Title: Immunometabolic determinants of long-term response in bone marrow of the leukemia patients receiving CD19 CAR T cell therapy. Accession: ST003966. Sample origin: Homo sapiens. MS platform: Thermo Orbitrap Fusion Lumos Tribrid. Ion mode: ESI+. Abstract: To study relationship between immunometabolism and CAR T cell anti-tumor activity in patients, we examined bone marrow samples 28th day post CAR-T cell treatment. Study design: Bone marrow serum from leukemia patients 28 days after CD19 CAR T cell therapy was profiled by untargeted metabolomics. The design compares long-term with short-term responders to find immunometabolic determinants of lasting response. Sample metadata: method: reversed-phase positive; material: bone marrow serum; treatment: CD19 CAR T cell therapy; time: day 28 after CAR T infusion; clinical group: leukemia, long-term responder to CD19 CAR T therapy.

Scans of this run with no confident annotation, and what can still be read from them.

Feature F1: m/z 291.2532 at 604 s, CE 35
57.0697 53 C4H9+
58.0730 16
71.0853 24 C5H11+
85.1009 20 C6H13+
86.1042 13
89.0594 100
90.0628 33
133.0856 13
151.0962 16 C6H15O4+
152.0994 11
ID: Tentatively 2-[2-(2-decoxyethoxy)ethoxy]ethanol, CCCCCCCCCCOCCOCCOCCO or a related isomer (C16H34O4, [M+H]+). Class: Organooxygen compounds.
Possible structures for C16H34O4 [M+H]+ (probability): 2-[2-(2-decoxyethoxy)ethoxy]ethanol, CCCCCCCCCCOCCOCCOCCO, p=0.45 | 2-[2-(2-decan-2-yloxyethoxy)ethoxy]ethanol, CCCCCCCCC(C)OCCOCCOCCO, p=0.04 | something else, p=0.51

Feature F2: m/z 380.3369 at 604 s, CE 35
57.0696 24 C4H9+
71.0852 19 C5H11+
85.1009 18 C6H13+
89.0594 100
133.0855 42
177.1117 13
195.1222 56 C8H19O5+
277.1037 15
335.2786 62 C18H39O5+ (loss of C2H7N)
380.3356 11 precursor
ID: [M+NH4]+ of C20H42O5; probably 3,6,9,12-Tetraoxatetracosan-1-ol, CCCCCCCCCCCCOCCOCCOCCOCCO or a near isomer. Class: Organooxygen compounds.
Possible structures for C20H42O5 [M+NH4]+ (probability): 3,6,9,12-Tetraoxatetracosan-1-ol, CCCCCCCCCCCCOCCOCCOCCOCCO, p=0.77 | something else, p=0.23

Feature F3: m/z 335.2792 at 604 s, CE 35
57.0697 41 C4H9+
71.0853 24 C5H11+
72.0886 11
85.1008 22 C6H13+
86.1042 13
89.0594 100
90.0627 25
133.0855 35
134.0890 13
195.1222 14 C8H19O5+
ID: Tentatively 2-[2-[2-(2-decoxyethoxy)ethoxy]ethoxy]ethanol, CCCCCCCCCCOCCOCCOCCOCCO or a related isomer (C18H38O5, [M+H]+). Class: Organooxygen compounds.
Possible structures for C18H38O5 [M+H]+ (probability): 2-[2-[2-(2-decoxyethoxy)ethoxy]ethoxy]ethanol, CCCCCCCCCCOCCOCCOCCOCCO, p=0.38 | something else, p=0.62

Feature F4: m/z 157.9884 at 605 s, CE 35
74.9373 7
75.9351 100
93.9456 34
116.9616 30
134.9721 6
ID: Reads as inorganic or metal-containing ion.

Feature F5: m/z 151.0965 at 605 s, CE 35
42.0337 18
43.0177 4 C2H3O+
45.0333 100 C2H5O+
67.0540 3
81.0696 3
87.0037 8
88.0039 8
89.0593 9 C4H9O2+ (loss of C2H6O2)
113.9632 7
115.9637 5
ID: [M+H]+ of C6H14O4; best candidate, uncertain: Triethylene glycol, OCCOCCOCCO. The call may need more than this one scan.
Possible structures for C6H14O4 [M+H]+ (probability): Triethylene glycol, OCCOCCOCCO, p=0.51 | something else, p=0.49

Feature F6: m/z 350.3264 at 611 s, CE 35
57.0696 92 C4H9+
69.0696 27 C5H9+
71.0853 46 C5H11+
85.1010 30 C6H13+
89.0594 100
109.1008 26 C8H13+
123.0800 30 C8H11O+
133.0856 45
151.0961 76 C6H15O4+
253.1041 82
ID: Tentatively 2-[2-(2-tridecoxyethoxy)ethoxy]ethanol, CCCCCCCCCCCCCOCCOCCOCCO or a related isomer (C19H40O4, [M+NH4]+).
Possible structures for C19H40O4 [M+NH4]+ (probability): 2-[2-(2-tridecoxyethoxy)ethoxy]ethanol, CCCCCCCCCCCCCOCCOCCOCCO, p=0.36 | 2-[2-[2-(11-methyldodecoxy)ethoxy]ethoxy]ethanol, CC(C)CCCCCCCCCCOCCOCCOCCO, p=0.04 | something else, p=0.60

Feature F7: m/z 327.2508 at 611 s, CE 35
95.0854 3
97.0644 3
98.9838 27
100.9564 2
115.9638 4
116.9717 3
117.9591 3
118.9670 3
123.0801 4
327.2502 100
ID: Composition C17H36NaO4+; not identified further. This ion alone may not settle the call.

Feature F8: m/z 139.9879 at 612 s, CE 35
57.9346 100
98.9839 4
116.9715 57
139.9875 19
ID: Reads as inorganic or metal-containing ion.

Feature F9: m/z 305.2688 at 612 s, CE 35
57.0697 100 C4H9+
71.0853 45 C5H11+
85.1010 36 C6H13+
89.0595 83
133.0857 17
151.0964 34 C6H15O4+
ID: Tentatively 2-[2-(2-undecoxyethoxy)ethoxy]ethanol, CCCCCCCCCCCOCCOCCOCCO or a related isomer (C17H36O4, [M+H]+).
Possible structures for C17H36O4 [M+H]+ (probability): 2-[2-(2-undecoxyethoxy)ethoxy]ethanol, CCCCCCCCCCCOCCOCCOCCO, p=0.43 | 2-[2-[2-(2-methyldecoxy)ethoxy]ethoxy]ethanol, CCCCCCCCC(C)COCCOCCOCCO, p=0.04 | something else, p=0.53

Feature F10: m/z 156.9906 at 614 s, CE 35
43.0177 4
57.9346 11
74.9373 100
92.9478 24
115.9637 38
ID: Reads as inorganic or metal-containing ion.

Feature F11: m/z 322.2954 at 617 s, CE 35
57.0697 71 C4H9+
71.0854 35 C5H11+
85.1010 28 C6H13+
89.0595 100
107.0701 4 C4H11O3+
133.0858 28
151.0965 83 C6H15O4+
305.2692 7
ID: Tentatively 2-[2-(2-undecoxyethoxy)ethoxy]ethanol, CCCCCCCCCCCOCCOCCOCCO or a related isomer (C17H36O4, [M+NH4]+). Class: Organooxygen compounds.
Possible structures for C17H36O4 [M+NH4]+ (probability): 2-[2-(2-undecoxyethoxy)ethoxy]ethanol, CCCCCCCCCCCOCCOCCOCCO, p=0.53 | something else, p=0.47

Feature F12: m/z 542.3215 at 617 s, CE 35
86.0962 17 C5H12N+
104.1067 100 C5H14NO+
146.9814 18 C2H5NaO4P+
337.2733 5 C21H37O3+
483.2475 16 C23H41NaO7P+ (loss of C3H9N)
542.3211 12 precursor
ID: Ion C26H50NNaO7P+, likely [M+Na]+ of C26H50NO7P; structure open.

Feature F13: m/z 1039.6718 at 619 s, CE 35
86.0963 19 C5H12N+
104.1068 80 C5H14NO+
124.9996 10 C2H6O4P+
184.0732 100 C5H15NO4P+
502.3286 9
520.3387 83
1039.6674 9 precursor
ID: Tentative composition C52H101N2O14P2+.

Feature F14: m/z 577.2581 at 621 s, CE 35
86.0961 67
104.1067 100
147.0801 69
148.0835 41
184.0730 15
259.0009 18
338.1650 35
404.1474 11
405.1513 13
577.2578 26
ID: By mass alone: 104.1067 C5H14NO+, 86.0961 C5H12N+. Possible markers: 104.1067 (choline). No formula scored well. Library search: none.

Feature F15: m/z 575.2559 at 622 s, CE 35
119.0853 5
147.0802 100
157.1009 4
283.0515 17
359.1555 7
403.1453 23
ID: Formula candidates: C34H40O6P+, score 0.36; C24H39N4O12+, score 0.17. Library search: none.

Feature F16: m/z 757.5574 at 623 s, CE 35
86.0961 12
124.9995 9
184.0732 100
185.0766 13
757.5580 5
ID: [M+H]+ of PC 34:3, C42H78NO8P. What was isolated is the M+1 isotope of that ion.

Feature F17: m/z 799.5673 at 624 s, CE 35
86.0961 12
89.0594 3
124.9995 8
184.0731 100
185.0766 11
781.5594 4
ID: Likely the lipid PC 36:4;O (C44H80NO9P, [M+H]+). What was isolated is the M+1 isotope of that ion.

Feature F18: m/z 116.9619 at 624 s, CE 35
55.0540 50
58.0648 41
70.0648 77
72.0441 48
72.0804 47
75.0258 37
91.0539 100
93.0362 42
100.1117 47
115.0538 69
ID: No formula scored well. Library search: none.

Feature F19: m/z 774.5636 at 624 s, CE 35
86.0963 11 C5H12N+
124.9996 7 C2H6O4P+
184.0732 100 C5H15NO4P+
756.5526 8 C42H79NO8P+ (loss of H2O)
ID: Ion C42H81NO9P+, likely [M+H]+ of C42H80NO9P; structure open. Class: Glycerophospholipids.

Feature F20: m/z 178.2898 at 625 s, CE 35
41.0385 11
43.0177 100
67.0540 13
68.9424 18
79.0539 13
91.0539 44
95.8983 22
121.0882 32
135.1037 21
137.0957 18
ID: No formula scored well. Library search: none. The spectrum may be mixed.

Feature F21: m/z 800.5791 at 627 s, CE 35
86.0961 11 C5H12N+
124.9995 7 C2H6O4P+
184.0732 100 C5H15NO4P+
782.5701 5
ID: Tentative composition C44H83NO9P+.

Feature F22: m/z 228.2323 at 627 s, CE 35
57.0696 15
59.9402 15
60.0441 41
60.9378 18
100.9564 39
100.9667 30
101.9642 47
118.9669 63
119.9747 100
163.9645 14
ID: Tentative composition C14H30NO+. The call may need more than this one scan. Some main peaks are unassigned, so the spectrum may be mixed.

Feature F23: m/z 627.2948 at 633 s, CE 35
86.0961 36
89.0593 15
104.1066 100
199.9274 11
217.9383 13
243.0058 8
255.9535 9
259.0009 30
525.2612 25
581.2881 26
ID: Losses from the precursor: CH2O2 to 581.2881. By mass alone: 104.1066 C5H14NO+, 89.0593 C4H9O2+, 86.0961 C5H12N+. Possible markers: 104.1066 (choline). Formula candidates: C30H47N2O10S+, score 0.46. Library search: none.

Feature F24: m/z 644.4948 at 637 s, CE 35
71.0852 13 C5H11+
73.0646 7 C4H9O+
85.1010 9 C6H13+
87.0437 12 C4H7O2+
89.0594 100 C4H9O2+
104.1067 12
133.0855 55 C6H13O3+
177.1116 16 C8H17O4+
184.0731 8
257.2465 12 C16H33O2+
ID: Tentative composition C32H70NO11+. Class: Organooxygen compounds.

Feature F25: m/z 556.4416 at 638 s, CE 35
71.0853 18 C5H11+
73.0645 6 C4H9O+
85.1009 12 C6H13+
89.0594 100 C4H9O2+
133.0855 54 C6H13O3+
177.1117 17 C8H17O4+
257.2469 10 C16H33O2+
301.2733 7 C18H37O3+
371.2267 13 C16H35O9+
539.4143 13 C28H59O9+ (loss of NH3)
ID: Tentatively Octaethylene glycol monododecyl ether, CCCCCCCCCCCCOCCOCCOCCOCCOCCOCCOCCOCCO or a related isomer (C28H58O9, [M+NH4]+).
Possible structures for C28H58O9 [M+NH4]+ (probability): Octaethylene glycol monododecyl ether, CCCCCCCCCCCCOCCOCCOCCOCCOCCOCCOCCOCCO, p=0.57 | something else, p=0.43

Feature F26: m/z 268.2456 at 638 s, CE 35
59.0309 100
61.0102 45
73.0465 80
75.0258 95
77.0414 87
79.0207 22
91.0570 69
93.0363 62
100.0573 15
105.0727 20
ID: No formula scored well. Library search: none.

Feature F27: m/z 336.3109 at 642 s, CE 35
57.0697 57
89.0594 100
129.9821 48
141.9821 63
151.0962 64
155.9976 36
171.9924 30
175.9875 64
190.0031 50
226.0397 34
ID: Composition C18H42NO4+; not identified further. This ion alone may not settle the call. Some main peaks are unassigned, so the spectrum may be mixed. The spectrum may be mixed.

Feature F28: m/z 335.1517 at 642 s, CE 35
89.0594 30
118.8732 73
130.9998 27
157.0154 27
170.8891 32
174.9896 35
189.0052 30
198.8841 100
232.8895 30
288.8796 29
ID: Probably not a sample metabolite as such: nickel adduct ion, NiC18H29O2+. A better scan would help confirm this.

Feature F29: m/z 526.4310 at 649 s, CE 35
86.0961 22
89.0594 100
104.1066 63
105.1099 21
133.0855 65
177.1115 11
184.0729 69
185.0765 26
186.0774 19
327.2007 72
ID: By mass alone: 133.0855 C6H13O3+, 104.1066 C5H14NO+, 89.0594 C4H9O2+, 86.0961 C5H12N+. Possible markers: 133.0855 (polyethylene glycol unit), 104.1066 (choline), 89.0594 (polyethylene glycol unit). No formula scored well. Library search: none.

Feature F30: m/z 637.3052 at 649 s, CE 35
83.0489 29 C5H7O+
147.1165 38 C11H15+
227.0464 6 C10H12O4P+
239.0464 17 C11H12O4P+
337.0230 100 C11H15O8P2+
393.0856 44 C15H23O8P2+
469.1163 13 C21H27O8P2+
525.1789 29 C25H35O8P2+
581.2411 46 C29H43O8P2+ (loss of C4H8)
637.3041 38 precursor
ID: [M+H]+ of C33H50O8P2; best candidate, uncertain: CC(C)(C)c1ccc(OP2(=O)OCC3(CO2)COP(=O)(Oc2ccc(C(C)(C)C)cc2C(C)(C)C)OC3)c(C(C)(C)C)c1.
Possible structures for C33H50O8P2 [M+H]+ (probability): CC(C)(C)c1ccc(OP2(=O)OCC3(CO2)COP(=O)(Oc2ccc(C(C)(C)C)cc2C(C)(C)C)OC3)c(C(C)(C)C)c1, p=0.62 | something else, p=0.38

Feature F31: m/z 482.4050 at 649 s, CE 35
89.0594 94
104.1066 10
133.0855 56
177.1117 15
184.0730 7
195.1223 4
239.1484 5 C10H23O6+
283.1748 100 C12H27O7+
ID: Ion C25H56NO7+, likely [M+NH4]+ of C25H52O7; structure open.
Possible structures for C25H52O7 [M+NH4]+ (probability): CCCCCCCCCCCCCOCCOCCOCCOCCOCCOCCO, p=0.27 | CCCCCCCCCCCC(C)OCCOCCOCCOCCOCCOCCO (in silico), p=0.08 | something else, p=0.65

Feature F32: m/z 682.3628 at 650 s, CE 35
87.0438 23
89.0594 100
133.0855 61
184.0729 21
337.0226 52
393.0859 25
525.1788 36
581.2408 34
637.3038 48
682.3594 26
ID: Losses from the precursor: C2H7N to 637.3038. Formula candidates: C35H58NO8P2+, score 0.56. Top candidate: [M+H]+ of C35H57NO8P2. Assuming C35H58NO8P2+: fragments: 637.3038 C33H51O8P2+, 581.2408 C29H43O8P2+, 525.1788 C25H35O8P2+, 393.0859 C15H23O8P2+, 337.0226 C11H15O8P2+, 184.0729 C5H15NO4P+, 87.0438 C4H7O2+. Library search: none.

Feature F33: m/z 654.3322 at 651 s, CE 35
89.0594 77
133.0857 29
147.1166 27 C11H15+
239.0469 22 C11H12O4P+
337.0227 100 C11H15O8P2+
393.0857 48 C15H23O8P2+
469.1168 21 C21H27O8P2+
525.1796 39 C25H35O8P2+
581.2404 70 C29H43O8P2+ (loss of C4H11N)
637.3043 84 C33H51O8P2+ (loss of NH3)
ID: [M+NH4]+ of C33H50O8P2; best candidate, uncertain: CC(C)(C)c1ccc(OP2(=O)OCC3(CO2)COP(=O)(Oc2ccc(C(C)(C)C)cc2C(C)(C)C)OC3)c(C(C)(C)C)c1. A better scan would help confirm this.
Possible structures for C33H50O8P2 [M+NH4]+ (probability): CC(C)(C)c1ccc(OP2(=O)OCC3(CO2)COP(=O)(Oc2ccc(C(C)(C)C)cc2C(C)(C)C)OC3)c(C(C)(C)C)c1, p=0.60 | something else, p=0.40

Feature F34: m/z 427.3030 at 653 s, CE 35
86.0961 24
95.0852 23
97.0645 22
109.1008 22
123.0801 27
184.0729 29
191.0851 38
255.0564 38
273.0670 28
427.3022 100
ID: By mass alone: 123.0801 C8H11O+, 109.1008 C8H13+, 97.0645 C6H9O+, 95.0852 C7H11+, 86.0961 C5H12N+. No formula scored well. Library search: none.
